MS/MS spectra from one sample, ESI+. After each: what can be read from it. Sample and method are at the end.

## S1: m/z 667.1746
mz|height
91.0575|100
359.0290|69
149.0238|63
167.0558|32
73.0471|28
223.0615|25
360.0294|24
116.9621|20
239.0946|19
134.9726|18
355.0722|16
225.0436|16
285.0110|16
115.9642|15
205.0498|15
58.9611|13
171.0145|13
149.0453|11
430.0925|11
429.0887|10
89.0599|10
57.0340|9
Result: Reads as siloxane background ion. Estimated probability 0.95. Retention 262 s.

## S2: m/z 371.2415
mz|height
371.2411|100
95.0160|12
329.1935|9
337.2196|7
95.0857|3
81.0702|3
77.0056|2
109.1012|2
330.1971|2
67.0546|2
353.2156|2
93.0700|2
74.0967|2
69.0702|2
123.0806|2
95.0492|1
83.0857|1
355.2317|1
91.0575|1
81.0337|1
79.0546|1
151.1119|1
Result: C18H36NaO6+; most likely C18H36O6 as [M+Na]+. No structure assigned. Another ion of the same compound would help confirm this. Estimated probability 0.92. Retention 263 s.
Peak assignments: 67.0546: C5H7+; 69.0702: C5H9+; 79.0546: C6H7+; 81.0337: C5H5O+; 81.0702: C6H9+; 83.0857: C6H11+; 93.0700: C7H9+; 95.0492: C6H7O+; 95.0857: C7H11+; 109.1012: C8H13+; 123.0806: C8H11O+; 151.1119: C10H15O+; 329.1935: C15H30NaO6+ loss of C3H6; 371.2411: precursor

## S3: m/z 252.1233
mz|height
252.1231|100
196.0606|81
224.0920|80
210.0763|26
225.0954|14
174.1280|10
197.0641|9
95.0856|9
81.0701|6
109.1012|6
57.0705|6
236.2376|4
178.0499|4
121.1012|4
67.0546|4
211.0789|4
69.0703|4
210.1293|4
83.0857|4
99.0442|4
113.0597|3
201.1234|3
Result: C13H18NO4+; most likely C13H17NO4 as [M+H]+. No structure assigned. Estimated probability 0.81. Retention 266 s.
Peak assignments: 57.0705: C4H9+; 67.0546: C5H7+; 69.0703: C5H9+; 81.0701: C6H9+; 83.0857: C6H11+; 95.0856: C7H11+; 99.0442: C5H7O2+; 109.1012: C8H13+; 113.0597: C6H9O2+; 121.1012: C9H13+; 174.1280: C12H16N+ loss of CH2O4; 178.0499: C9H8NO3+ loss of C4H10O; 196.0606: C9H10NO4+ loss of C4H8; 210.0763: C10H12NO4+ loss of C3H6; 224.0920: C11H14NO4+ loss of C2H4; 252.1231: precursor
Ranked candidates for C13H17NO4 [M+H]+: 0.38 CCOC(=O)c1cc(C(=O)OCC)c(C)nc1C; 0.04 diethyl 5-ethylpyridine-2,3-dicarboxylate, CCOC(=O)c1cc(CC)cnc1C(=O)OCC; 0.58 other

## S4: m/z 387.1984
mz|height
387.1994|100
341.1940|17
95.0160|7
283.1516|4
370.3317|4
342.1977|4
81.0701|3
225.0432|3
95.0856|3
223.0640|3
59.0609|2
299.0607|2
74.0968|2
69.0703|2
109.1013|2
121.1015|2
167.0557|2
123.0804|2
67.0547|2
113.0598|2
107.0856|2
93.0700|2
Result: Neutral losses: CH2O2 to 341.1940. Fragments with one fitting formula: 121.1015 C9H13+, 109.1013 C8H13+, 107.0856 C8H11+, 95.0856 C7H11+, 93.0700 C7H9+, 81.0701 C6H9+, 74.0968 C4H12N+, 69.0703 C5H9+, 67.0547 C5H7+, 59.0609 C2H7N2+. Formula: undetermined. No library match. Retention 267 s.

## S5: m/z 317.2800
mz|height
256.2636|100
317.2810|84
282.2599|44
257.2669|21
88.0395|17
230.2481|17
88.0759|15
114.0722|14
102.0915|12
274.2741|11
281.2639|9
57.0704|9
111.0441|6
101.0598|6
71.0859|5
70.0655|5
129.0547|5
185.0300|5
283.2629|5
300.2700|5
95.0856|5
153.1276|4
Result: Neutral losses: HNCO to 274.2741. Fragments with one fitting formula: 88.0759 C4H10NO+, 88.0395 C3H6NO2+, 71.0859 C5H11+, 70.0655 C4H8N+, 57.0704 C4H9+. Formula: undetermined. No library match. Retention 270 s.

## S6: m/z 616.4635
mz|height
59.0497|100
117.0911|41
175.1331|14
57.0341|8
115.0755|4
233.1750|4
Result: Likely PPG (10), CC(O)COC(C)COC(C)COC(C)COC(C)COC(C)COC(C)COC(C)COC(C)COC(C)CO (C30H62O11, [M+NH4]+). Likely class: Organooxygen compounds. Estimated probability 0.81. Retention 282 s.
Peak assignments: 57.0341: C3H5O+; 59.0497: C3H7O+; 115.0755: C6H11O2+; 117.0911: C6H13O2+; 175.1331: C9H19O3+; 233.1750: C12H25O4+
Ranked candidates for C30H62O11 [M+NH4]+: 0.81 PPG (10), CC(O)COC(C)COC(C)COC(C)COC(C)COC(C)COC(C)COC(C)COC(C)COC(C)CO; 0.06 CC(O)COC(C)COC(C)COC(C)COC(C)COCC(C)OCC(C)OCC(C)OCC(C)OCC(C)O; 0.13 other

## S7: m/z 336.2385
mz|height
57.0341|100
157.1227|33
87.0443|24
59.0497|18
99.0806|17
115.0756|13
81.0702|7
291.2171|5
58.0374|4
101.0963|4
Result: C16H34NO6+; most likely C16H30O6 as [M+NH4]+. No structure assigned. Estimated probability 0.77. Retention 286 s.
Peak assignments: 57.0341: C3H5O+; 59.0497: C3H7O+; 81.0702: C6H9+; 87.0443: C4H7O2+; 99.0806: C6H11O+; 101.0963: C6H13O+; 115.0756: C6H11O2+; 157.1227: C9H17O2+; 291.2171: C15H31O5+ loss of CH3NO

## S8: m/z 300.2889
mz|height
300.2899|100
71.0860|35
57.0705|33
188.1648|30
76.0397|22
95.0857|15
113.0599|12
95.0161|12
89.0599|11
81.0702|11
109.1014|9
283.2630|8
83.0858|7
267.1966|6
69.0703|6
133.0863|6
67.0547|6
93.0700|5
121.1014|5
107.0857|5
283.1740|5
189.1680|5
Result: C18H38NO2+; most likely C18H37NO2 as [M+H]+. No structure assigned. Estimated probability 0.71. Retention 288 s.
Peak assignments: 57.0705: C4H9+; 67.0547: C5H7+; 69.0703: C5H9+; 71.0860: C5H11+; 76.0397: C2H6NO2+; 81.0702: C6H9+; 83.0858: C6H11+; 93.0700: C7H9+; 95.0857: C7H11+; 107.0857: C8H11+; 109.1014: C8H13+; 113.0599: C6H9O2+; 121.1014: C9H13+; 188.1648: C10H22NO2+; 283.2630: C18H35O2+ loss of NH3; 300.2899: precursor

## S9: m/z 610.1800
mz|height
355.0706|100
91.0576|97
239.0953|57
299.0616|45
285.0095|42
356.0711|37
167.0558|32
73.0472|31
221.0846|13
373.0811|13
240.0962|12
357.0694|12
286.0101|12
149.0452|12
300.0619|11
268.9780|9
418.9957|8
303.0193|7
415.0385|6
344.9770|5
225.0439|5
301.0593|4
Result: Reads as siloxane background ion. Estimated probability 0.95. Retention 289 s.

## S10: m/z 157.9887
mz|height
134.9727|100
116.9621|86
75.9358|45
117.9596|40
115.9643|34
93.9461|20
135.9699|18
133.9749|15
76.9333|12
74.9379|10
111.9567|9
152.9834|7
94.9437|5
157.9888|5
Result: Reads as inorganic or metal-containing ion. Estimated probability 0.80. Retention 292 s.

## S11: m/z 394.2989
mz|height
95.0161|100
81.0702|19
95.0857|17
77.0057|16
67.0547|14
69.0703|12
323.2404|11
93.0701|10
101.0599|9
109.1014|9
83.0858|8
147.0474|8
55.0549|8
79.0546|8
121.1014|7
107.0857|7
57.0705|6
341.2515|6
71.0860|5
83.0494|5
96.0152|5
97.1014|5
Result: Fragments with one fitting formula: 121.1014 C9H13+, 109.1014 C8H13+, 107.0857 C8H11+, 97.1014 C7H13+, 95.0857 C7H11+, 93.0701 C7H9+, 83.0858 C6H11+, 83.0494 C5H7O+, 81.0702 C6H9+, 79.0546 C6H7+, 71.0860 C5H11+, 69.0703 C5H9+, 67.0547 C5H7+, 57.0705 C4H9+, 55.0549 C4H7+. Ranked ion formulas (unconfirmed): C20H44NO4S+ 0.23. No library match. Retention 294 s.

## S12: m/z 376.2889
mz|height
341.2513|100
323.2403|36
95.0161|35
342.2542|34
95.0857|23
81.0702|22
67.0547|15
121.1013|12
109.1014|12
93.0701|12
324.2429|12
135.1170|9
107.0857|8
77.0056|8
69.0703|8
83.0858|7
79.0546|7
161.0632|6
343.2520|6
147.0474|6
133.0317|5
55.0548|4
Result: Neutral losses: H2O + NH3 to 341.2513. Fragments with one fitting formula: 135.1170 C10H15+, 121.1013 C9H13+, 109.1014 C8H13+, 107.0857 C8H11+, 95.0857 C7H11+, 93.0701 C7H9+, 83.0858 C6H11+, 81.0702 C6H9+, 79.0546 C6H7+, 69.0703 C5H9+, 67.0547 C5H7+. Ranked ion formulas (unconfirmed): C20H42NO3S+ 0.44. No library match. Retention 295 s.

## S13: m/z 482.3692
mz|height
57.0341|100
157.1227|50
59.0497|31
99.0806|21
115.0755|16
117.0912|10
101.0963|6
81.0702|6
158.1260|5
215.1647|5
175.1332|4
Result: C24H52NO8+; most likely C24H48O8 as [M+NH4]+. No structure assigned. Likely class: Organooxygen compounds. Estimated probability 0.88. Retention 298 s.
Peak assignments: 57.0341: C3H5O+; 59.0497: C3H7O+; 81.0702: C6H9+; 99.0806: C6H11O+; 101.0963: C6H13O+; 115.0755: C6H11O2+; 117.0912: C6H13O2+; 157.1227: C9H17O2+; 175.1332: C9H19O3+; 215.1647: C12H23O3+
Ranked candidates for C24H48O8 [M+NH4]+: 0.22 C=CCOCC(C)OCC(C)OCC(C)OCC(C)OCC(C)OCC(C)OCC(C)O (in silico); 0.78 other

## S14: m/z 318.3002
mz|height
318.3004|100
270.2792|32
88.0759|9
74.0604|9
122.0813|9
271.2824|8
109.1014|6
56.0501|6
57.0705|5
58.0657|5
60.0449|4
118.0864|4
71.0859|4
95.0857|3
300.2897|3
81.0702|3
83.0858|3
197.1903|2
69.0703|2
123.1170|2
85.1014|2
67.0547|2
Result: [M+H]+ of C18H39NO3; a weak lead is N,N-bis(2-hydroxyethyl)tetradecan-1-amine oxide, CCCCCCCCCCCCCC[N+]([O-])(CCO)CCO or something close to it. Likely class: Organonitrogen compounds. Estimated probability 0.65. Retention 298 s.
Peak assignments: 56.0501: C3H6N+; 57.0705: C4H9+; 58.0657: C3H8N+; 60.0449: C2H6NO+; 67.0547: C5H7+; 69.0703: C5H9+; 71.0859: C5H11+; 74.0604: C3H8NO+; 81.0702: C6H9+; 83.0858: C6H11+; 85.1014: C6H13+; 88.0759: C4H10NO+; 95.0857: C7H11+; 109.1014: C8H13+; 118.0864: C5H12NO2+; 122.0813: C4H12NO3+; 123.1170: C9H15+; 270.2792: C17H36NO+ loss of CH4O2; 300.2897: C18H38NO2+ loss of H2O; 318.3004: precursor
Ranked candidates for C18H39NO3 [M+H]+: 0.65 N,N-bis(2-hydroxyethyl)tetradecan-1-amine oxide, CCCCCCCCCCCCCC[N+]([O-])(CCO)CCO; 0.35 other

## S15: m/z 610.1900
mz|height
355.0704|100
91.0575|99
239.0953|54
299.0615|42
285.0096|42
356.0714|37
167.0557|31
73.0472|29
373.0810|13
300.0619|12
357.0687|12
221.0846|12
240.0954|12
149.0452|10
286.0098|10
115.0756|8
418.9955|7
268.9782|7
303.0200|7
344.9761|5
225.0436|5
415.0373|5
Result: Reads as siloxane background ion. Estimated probability 0.95. Retention 299 s.

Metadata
MS platform: Q Exactive
Study design: Data set from a Q Exactive LC-MS/MS study of a cyclic peptide natural product, 94NPD2, which is similar to veraguamides. The runs include the sample, related fraction, blanks and a standard mix; no comparison between biological conditions is designed.
Preparation in this study: Thermo Vanquish UHPLC coupled to Q Exactive, data-dependent acquisition, positive ionisation mode.
Run details: method: Q Exactive, Vanquish, DDA, positive mode
Data set: cyclic peptide 94NPD2 - positive mode
Keywords: gnps
